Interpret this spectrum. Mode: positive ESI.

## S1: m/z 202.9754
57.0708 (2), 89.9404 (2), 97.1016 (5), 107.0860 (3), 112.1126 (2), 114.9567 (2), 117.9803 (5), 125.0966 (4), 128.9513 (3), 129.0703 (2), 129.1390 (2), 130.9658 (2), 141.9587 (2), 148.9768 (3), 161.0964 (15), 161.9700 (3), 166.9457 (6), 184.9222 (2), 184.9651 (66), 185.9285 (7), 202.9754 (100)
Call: Likely iron adduct ion: FeC4H7N2O4+. Confidence 0.77. Eluted at 102 s.

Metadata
Organism: Mus musculus
MS platform: Q-Exactive
Study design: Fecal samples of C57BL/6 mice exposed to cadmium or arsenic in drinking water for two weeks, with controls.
Medium: drinking water
Method: nanoLC Q-Exactive positive DDA
Material: feces
Strain: C57BL/6
Time: 2 weeks exposure
Dataset: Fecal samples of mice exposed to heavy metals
